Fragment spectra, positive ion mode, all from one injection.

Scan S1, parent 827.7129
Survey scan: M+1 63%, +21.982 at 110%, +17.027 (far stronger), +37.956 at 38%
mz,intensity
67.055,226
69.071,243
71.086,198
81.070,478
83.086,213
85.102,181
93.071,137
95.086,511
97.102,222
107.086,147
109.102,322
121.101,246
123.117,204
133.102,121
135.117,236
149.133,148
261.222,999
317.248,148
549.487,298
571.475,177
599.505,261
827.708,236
Tentative composition C53H95O6+. It comes off at 14.2 min.
Peaks: 827.708: C53H95O6+ (precursor) | 599.505: C39H67O4+ | 571.475: C37H63O4+ | 317.248: C21H33O2+ | 261.222: C18H29O+ | 149.133: C11H17+ | 135.117: C10H15+ | 133.102: C10H13+ | 123.117: C9H15+ | 121.101: C9H13+ | 109.102: C8H13+ | 107.086: C8H11+ | 97.102: C7H13+ | 95.086: C7H11+ | 93.071: C7H9+ | 85.102: C6H13+ | 83.086: C6H11+ | 81.070: C6H9+ | 71.086: C5H11+ | 69.071: C5H9+ | 67.055: C5H7+

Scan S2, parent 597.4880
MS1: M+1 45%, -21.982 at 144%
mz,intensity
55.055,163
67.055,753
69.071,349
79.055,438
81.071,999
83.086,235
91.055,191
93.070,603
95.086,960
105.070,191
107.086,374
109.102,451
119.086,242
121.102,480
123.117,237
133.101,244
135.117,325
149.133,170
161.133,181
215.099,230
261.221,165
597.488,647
Tentative composition C39H65O4+. It comes off at 14.2 min.
Peaks: 597.488: C39H65O4+ (precursor) | 161.133: C12H17+ | 149.133: C11H17+ | 135.117: C10H15+ | 133.101: C10H13+ | 123.117: C9H15+ | 121.102: C9H13+ | 119.086: C9H11+ | 109.102: C8H13+ | 107.086: C8H11+ | 105.070: C8H9+ | 95.086: C7H11+ | 93.070: C7H9+ | 91.055: C7H7+ | 83.086: C6H11+ | 81.071: C6H9+ | 79.055: C6H7+ | 69.071: C5H9+ | 67.055: C5H7+ | 55.055: C4H7+

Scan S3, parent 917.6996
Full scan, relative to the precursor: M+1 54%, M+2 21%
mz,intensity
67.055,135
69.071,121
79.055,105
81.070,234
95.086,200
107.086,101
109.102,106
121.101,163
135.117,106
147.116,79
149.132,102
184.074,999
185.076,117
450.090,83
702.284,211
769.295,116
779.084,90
By mass alone: 135.117 C10H15+, 121.101 C9H13+, 109.102 C8H13+, 107.086 C8H11+, 95.086 C7H11+, 81.070 C6H9+, 79.055 C6H7+, 69.071 C5H9+, 67.055 C5H7+. It comes off at 14.2 min.

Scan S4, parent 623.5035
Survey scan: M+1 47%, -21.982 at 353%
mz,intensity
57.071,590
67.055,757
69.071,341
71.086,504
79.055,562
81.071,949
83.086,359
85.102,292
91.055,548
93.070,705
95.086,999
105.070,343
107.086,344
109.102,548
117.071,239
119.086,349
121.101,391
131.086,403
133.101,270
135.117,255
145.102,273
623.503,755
Tentative composition C41H67O4+. It comes off at 14.3 min.
Peaks: 623.503: C41H67O4+ (precursor) | 145.102: C11H13+ | 135.117: C10H15+ | 133.101: C10H13+ | 131.086: C10H11+ | 121.101: C9H13+ | 119.086: C9H11+ | 117.071: C9H9+ | 109.102: C8H13+ | 107.086: C8H11+ | 105.070: C8H9+ | 95.086: C7H11+ | 93.070: C7H9+ | 91.055: C7H7+ | 85.102: C6H13+ | 83.086: C6H11+ | 81.071: C6H9+ | 79.055: C6H7+ | 71.086: C5H11+ | 69.071: C5H9+ | 67.055: C5H7+ | 57.071: C4H9+

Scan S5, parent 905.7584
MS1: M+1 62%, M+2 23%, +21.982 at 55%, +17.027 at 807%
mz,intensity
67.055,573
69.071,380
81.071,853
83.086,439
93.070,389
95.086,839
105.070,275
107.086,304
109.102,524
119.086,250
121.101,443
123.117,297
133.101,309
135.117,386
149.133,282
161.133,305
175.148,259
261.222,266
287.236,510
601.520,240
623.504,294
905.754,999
By mass alone: 161.133 C12H17+, 149.133 C11H17+, 135.117 C10H15+, 133.101 C10H13+, 123.117 C9H15+, 121.101 C9H13+, 119.086 C9H11+, 109.102 C8H13+, 107.086 C8H11+, 105.070 C8H9+, 95.086 C7H11+, 93.070 C7H9+, 83.086 C6H11+, 81.071 C6H9+, 69.071 C5H9+, 67.055 C5H7+. It comes off at 14.4 min.

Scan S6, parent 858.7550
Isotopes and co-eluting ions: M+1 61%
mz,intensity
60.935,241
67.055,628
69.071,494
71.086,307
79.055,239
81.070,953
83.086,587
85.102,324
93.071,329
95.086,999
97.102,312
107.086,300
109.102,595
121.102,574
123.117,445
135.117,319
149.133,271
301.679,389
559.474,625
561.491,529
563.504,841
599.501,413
Tentative composition C54H100NO6+. It comes off at 14.4 min.
Peaks: 563.504: C36H67O4+ | 561.491: C36H65O4+ | 559.474: C36H63O4+ | 149.133: C11H17+ | 135.117: C10H15+ | 123.117: C9H15+ | 121.102: C9H13+ | 109.102: C8H13+ | 107.086: C8H11+ | 97.102: C7H13+ | 95.086: C7H11+ | 93.071: C7H9+ | 85.102: C6H13+ | 83.086: C6H11+ | 81.070: C6H9+ | 79.055: C6H7+ | 71.086: C5H11+ | 69.071: C5H9+ | 67.055: C5H7+

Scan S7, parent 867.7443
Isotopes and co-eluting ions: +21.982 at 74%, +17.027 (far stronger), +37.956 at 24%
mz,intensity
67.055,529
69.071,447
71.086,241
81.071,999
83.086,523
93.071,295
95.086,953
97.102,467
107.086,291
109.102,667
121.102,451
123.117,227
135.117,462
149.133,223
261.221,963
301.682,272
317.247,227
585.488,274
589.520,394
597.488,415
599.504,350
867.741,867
By mass alone: 149.133 C11H17+, 135.117 C10H15+, 123.117 C9H15+, 121.102 C9H13+, 109.102 C8H13+, 107.086 C8H11+, 97.102 C7H13+, 95.086 C7H11+, 93.071 C7H9+, 83.086 C6H11+, 81.071 C6H9+, 71.086 C5H11+, 69.071 C5H9+, 67.055 C5H7+. It comes off at 14.4 min.

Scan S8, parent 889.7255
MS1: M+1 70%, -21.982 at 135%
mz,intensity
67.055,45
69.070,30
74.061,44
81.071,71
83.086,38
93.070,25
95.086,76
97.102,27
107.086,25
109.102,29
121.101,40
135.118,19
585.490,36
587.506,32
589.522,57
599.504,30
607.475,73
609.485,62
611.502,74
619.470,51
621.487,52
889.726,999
Tentative composition C56H98NaO6+. It comes off at 14.4 min.
Peaks: 889.726: C56H98NaO6+ (precursor) | 621.487: C39H66NaO4+ | 619.470: C39H64NaO4+ | 611.502: C38H68NaO4+ | 609.485: C38H66NaO4+ | 607.475: C40H63O4+ | 589.522: C38H69O4+ | 587.506: C38H67O4+ | 135.118: C10H15+ | 121.101: C9H13+ | 109.102: C8H13+ | 107.086: C8H11+ | 97.102: C7H13+ | 95.086: C7H11+ | 93.070: C7H9+ | 83.086: C6H11+ | 81.071: C6H9+ | 69.070: C5H9+ | 67.055: C5H7+

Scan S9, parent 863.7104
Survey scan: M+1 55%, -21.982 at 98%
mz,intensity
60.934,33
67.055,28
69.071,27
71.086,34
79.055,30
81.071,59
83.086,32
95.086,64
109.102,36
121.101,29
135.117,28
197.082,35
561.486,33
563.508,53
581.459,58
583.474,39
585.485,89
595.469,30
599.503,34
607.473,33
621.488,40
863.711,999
Tentative composition C54H96NaO6+. It comes off at 14.4 min.
Peaks: 863.711: C54H96NaO6+ (precursor) | 621.488: C39H66NaO4+ | 607.473: C38H64NaO4+ | 595.469: C37H64NaO4+ | 585.485: C36H66NaO4+ | 581.459: C38H61O4+ | 563.508: C36H67O4+ | 561.486: C34H66NaO4+ | 197.082: C10H13O4+ | 135.117: C10H15+ | 121.101: C9H13+ | 109.102: C8H13+ | 95.086: C7H11+ | 83.086: C6H11+ | 81.071: C6H9+ | 79.055: C6H7+ | 71.086: C5H11+ | 69.071: C5H9+ | 67.055: C5H7+

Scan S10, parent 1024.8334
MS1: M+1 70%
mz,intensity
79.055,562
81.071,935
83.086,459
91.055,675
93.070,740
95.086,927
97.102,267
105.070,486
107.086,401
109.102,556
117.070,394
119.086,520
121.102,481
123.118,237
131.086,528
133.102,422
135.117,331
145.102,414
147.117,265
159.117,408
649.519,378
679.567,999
Tentative composition C67H110NO6+. It comes off at 14.4 min.
Peaks: 679.567: C45H75O4+ | 649.519: C43H69O4+ | 159.117: C12H15+ | 147.117: C11H15+ | 145.102: C11H13+ | 135.117: C10H15+ | 133.102: C10H13+ | 131.086: C10H11+ | 123.118: C9H15+ | 121.102: C9H13+ | 119.086: C9H11+ | 117.070: C9H9+ | 109.102: C8H13+ | 107.086: C8H11+ | 105.070: C8H9+ | 97.102: C7H13+ | 95.086: C7H11+ | 93.070: C7H9+ | 91.055: C7H7+ | 83.086: C6H11+ | 81.071: C6H9+ | 79.055: C6H7+

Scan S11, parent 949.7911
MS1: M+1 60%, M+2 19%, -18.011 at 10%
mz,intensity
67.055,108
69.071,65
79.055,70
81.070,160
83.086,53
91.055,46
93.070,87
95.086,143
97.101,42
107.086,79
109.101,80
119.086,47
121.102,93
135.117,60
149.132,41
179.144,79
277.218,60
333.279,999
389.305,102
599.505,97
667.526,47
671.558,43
By mass alone: 135.117 C10H15+, 121.102 C9H13+, 109.101 C8H13+, 107.086 C8H11+, 95.086 C7H11+, 93.070 C7H9+, 83.086 C6H11+, 81.070 C6H9+, 79.055 C6H7+, 69.071 C5H9+, 67.055 C5H7+. It comes off at 14.4 min.

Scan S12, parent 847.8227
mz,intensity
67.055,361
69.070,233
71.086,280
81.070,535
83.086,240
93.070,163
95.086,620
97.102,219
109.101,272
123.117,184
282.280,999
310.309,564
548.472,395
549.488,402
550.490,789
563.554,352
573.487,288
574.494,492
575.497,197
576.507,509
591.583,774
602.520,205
By mass alone: 123.117 C9H15+, 109.101 C8H13+, 97.102 C7H13+, 95.086 C7H11+, 93.070 C7H9+, 83.086 C6H11+, 81.070 C6H9+, 71.086 C5H11+, 69.070 C5H9+, 67.055 C5H7+. The spectrum may be mixed. It comes off at 14.5 min.

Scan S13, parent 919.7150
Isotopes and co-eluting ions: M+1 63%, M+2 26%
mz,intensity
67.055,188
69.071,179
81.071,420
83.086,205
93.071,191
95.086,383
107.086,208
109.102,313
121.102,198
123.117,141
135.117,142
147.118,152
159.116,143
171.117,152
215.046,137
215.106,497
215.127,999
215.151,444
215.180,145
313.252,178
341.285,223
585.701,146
Ion formula C57H100KO6+; adduct and structure open. Likely class: Glycerolipids. Another ion of the same compound would help confirm this. It comes off at 14.5 min.
Peaks: 341.285: C24H37O+ | 215.180: C16H23+ | 215.106: C9H20KO3+ | 171.117: C13H15+ | 147.118: C11H15+ | 135.117: C10H15+ | 123.117: C9H15+ | 121.102: C9H13+ | 109.102: C8H13+ | 107.086: C8H11+ | 95.086: C7H11+ | 93.071: C7H9+ | 83.086: C6H11+ | 81.071: C6H9+ | 69.071: C5H9+ | 67.055: C5H7+

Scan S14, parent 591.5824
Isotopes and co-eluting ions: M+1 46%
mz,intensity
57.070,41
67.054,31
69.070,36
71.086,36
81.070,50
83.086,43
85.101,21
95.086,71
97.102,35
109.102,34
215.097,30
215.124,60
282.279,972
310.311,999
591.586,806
Tentative composition C38H75N2O2+. It comes off at 14.5 min.
Peaks: 591.586: C38H75N2O2+ (precursor) | 310.311: C20H40NO+ | 282.279: C18H36NO+ | 95.086: C7H11+ | 83.086: C6H11+ | 81.070: C6H9+ | 57.070: C4H9+

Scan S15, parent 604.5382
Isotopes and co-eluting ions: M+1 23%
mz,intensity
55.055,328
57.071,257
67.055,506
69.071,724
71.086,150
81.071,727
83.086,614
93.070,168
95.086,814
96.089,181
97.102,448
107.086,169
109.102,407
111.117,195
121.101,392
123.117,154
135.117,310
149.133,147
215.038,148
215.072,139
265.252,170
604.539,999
Tentative composition C39H71O4+. It comes off at 14.6 min.

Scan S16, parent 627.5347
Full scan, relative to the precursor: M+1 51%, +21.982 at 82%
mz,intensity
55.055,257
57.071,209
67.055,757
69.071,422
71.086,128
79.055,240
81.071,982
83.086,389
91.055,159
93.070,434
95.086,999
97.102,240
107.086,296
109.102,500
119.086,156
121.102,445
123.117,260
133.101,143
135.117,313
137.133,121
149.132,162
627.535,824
C41H71O4+; most likely C41H72O5 as [M+H-H2O]+. No structure assigned. It comes off at 14.6 min.
Peaks: 627.535: C41H71O4+ (precursor) | 149.132: C11H17+ | 137.133: C10H17+ | 135.117: C10H15+ | 133.101: C10H13+ | 123.117: C9H15+ | 121.102: C9H13+ | 119.086: C9H11+ | 109.102: C8H13+ | 107.086: C8H11+ | 97.102: C7H13+ | 95.086: C7H11+ | 93.070: C7H9+ | 91.055: C7H7+ | 83.086: C6H11+ | 81.071: C6H9+ | 79.055: C6H7+ | 71.086: C5H11+ | 69.071: C5H9+ | 67.055: C5H7+ | 57.071: C4H9+ | 55.055: C4H7+

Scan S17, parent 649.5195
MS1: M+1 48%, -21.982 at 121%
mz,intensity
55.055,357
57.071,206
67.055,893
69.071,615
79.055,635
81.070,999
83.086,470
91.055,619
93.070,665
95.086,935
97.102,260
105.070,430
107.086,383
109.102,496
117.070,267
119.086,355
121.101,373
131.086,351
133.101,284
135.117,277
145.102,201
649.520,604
Tentative composition C41H70NaO4+. Another ion of the same compound would help confirm this. It comes off at 14.6 min.
Peaks: 649.520: C41H70NaO4+ (precursor) | 145.102: C11H13+ | 135.117: C10H15+ | 133.101: C10H13+ | 131.086: C10H11+ | 121.101: C9H13+ | 119.086: C9H11+ | 117.070: C9H9+ | 109.102: C8H13+ | 107.086: C8H11+ | 105.070: C8H9+ | 97.102: C7H13+ | 95.086: C7H11+ | 93.070: C7H9+ | 91.055: C7H7+ | 83.086: C6H11+ | 81.070: C6H9+ | 79.055: C6H7+ | 69.071: C5H9+ | 67.055: C5H7+ | 57.071: C4H9+ | 55.055: C4H7+

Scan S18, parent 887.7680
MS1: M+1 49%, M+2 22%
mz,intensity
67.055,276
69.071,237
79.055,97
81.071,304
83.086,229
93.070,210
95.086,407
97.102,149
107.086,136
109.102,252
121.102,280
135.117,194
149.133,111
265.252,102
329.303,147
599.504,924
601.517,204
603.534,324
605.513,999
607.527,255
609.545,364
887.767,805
By mass alone: 149.133 C11H17+, 135.117 C10H15+, 121.102 C9H13+, 109.102 C8H13+, 107.086 C8H11+, 97.102 C7H13+, 95.086 C7H11+, 93.070 C7H9+, 83.086 C6H11+, 81.071 C6H9+, 79.055 C6H7+, 69.071 C5H9+, 67.055 C5H7+. It comes off at 14.6 min.

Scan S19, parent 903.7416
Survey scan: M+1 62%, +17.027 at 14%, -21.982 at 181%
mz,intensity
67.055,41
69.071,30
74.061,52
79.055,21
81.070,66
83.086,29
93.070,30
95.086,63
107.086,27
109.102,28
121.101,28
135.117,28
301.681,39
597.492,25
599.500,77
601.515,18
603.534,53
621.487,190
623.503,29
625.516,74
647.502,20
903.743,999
Tentative composition C57H100NaO6+. It comes off at 14.6 min.
Peaks: 903.743: C57H100NaO6+ (precursor) | 647.502: C41H68NaO4+ | 621.487: C39H66NaO4+ | 603.534: C37H72NaO4+ | 597.492: C39H65O4+ | 135.117: C10H15+ | 121.101: C9H13+ | 109.102: C8H13+ | 107.086: C8H11+ | 95.086: C7H11+ | 93.070: C7H9+ | 83.086: C6H11+ | 81.070: C6H9+ | 79.055: C6H7+ | 69.071: C5H9+ | 67.055: C5H7+

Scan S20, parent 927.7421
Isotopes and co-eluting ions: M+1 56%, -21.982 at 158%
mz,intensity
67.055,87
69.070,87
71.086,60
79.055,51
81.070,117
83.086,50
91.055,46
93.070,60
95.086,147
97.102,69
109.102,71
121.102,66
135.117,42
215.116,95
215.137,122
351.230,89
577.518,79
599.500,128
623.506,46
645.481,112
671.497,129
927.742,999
Tentative composition C59H100NaO6+. It comes off at 14.6 min.
Peaks: 927.742: C59H100NaO6+ (precursor) | 623.506: C41H67O4+ | 577.518: C35H70NaO4+ | 351.230: C22H32NaO2+ | 135.117: C10H15+ | 121.102: C9H13+ | 109.102: C8H13+ | 97.102: C7H13+ | 95.086: C7H11+ | 93.070: C7H9+ | 91.055: C7H7+ | 83.086: C6H11+ | 81.070: C6H9+ | 79.055: C6H7+ | 71.086: C5H11+ | 69.070: C5H9+ | 67.055: C5H7+

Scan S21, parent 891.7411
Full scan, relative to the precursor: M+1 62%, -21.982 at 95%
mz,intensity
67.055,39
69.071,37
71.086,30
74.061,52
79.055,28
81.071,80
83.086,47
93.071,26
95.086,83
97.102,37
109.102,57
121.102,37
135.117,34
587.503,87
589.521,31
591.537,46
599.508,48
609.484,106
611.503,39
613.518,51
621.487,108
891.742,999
C56H100NaO6+; most likely C56H100O6 as [M+Na]+. No structure assigned. Likely class: Glycerolipids. It comes off at 14.7 min.
Peaks: 891.742: C56H100NaO6+ (precursor) | 621.487: C39H66NaO4+ | 613.518: C38H70NaO4+ | 611.503: C38H68NaO4+ | 599.508: C39H67O4+ | 587.503: C36H68NaO4+ | 135.117: C10H15+ | 121.102: C9H13+ | 109.102: C8H13+ | 97.102: C7H13+ | 95.086: C7H11+ | 93.071: C7H9+ | 83.086: C6H11+ | 81.071: C6H9+ | 79.055: C6H7+ | 71.086: C5H11+ | 69.071: C5H9+ | 67.055: C5H7+

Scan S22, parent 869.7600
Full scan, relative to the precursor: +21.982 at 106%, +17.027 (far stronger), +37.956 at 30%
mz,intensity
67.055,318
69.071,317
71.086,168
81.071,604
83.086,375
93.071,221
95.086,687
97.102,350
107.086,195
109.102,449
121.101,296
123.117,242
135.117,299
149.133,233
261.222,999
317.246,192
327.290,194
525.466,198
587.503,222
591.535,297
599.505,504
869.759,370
Tentative composition C56H101O6+. It comes off at 14.7 min.
Peaks: 869.759: C56H101O6+ (precursor) | 599.505: C39H67O4+ | 591.535: C38H71O4+ | 327.290: C20H39O3+ | 261.222: C18H29O+ | 149.133: C11H17+ | 135.117: C10H15+ | 123.117: C9H15+ | 121.101: C9H13+ | 109.102: C8H13+ | 107.086: C8H11+ | 97.102: C7H13+ | 95.086: C7H11+ | 93.071: C7H9+ | 83.086: C6H11+ | 81.071: C6H9+ | 71.086: C5H11+ | 69.071: C5H9+ | 67.055: C5H7+

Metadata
Organism: Danio rerio
Instrument: Thermo Q Exactive HF-X Orbitrap
Preparation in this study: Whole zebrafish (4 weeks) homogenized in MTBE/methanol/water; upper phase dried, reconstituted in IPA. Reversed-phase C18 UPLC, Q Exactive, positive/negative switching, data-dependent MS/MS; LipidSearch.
Study design: Lipidomics of skeletal muscle from zebrafish lacking Tango2, a gene mutated in human episodic rhabdomyolysis, compared with wild-type siblings. The study asks how Tango2 deficiency alters glycerolipid composition at the basal state.
Method: reversed phase C18, positive/negative switching, lipidomics
Genotype: wild type
Time: 4 weeks
Material: muscle
Project: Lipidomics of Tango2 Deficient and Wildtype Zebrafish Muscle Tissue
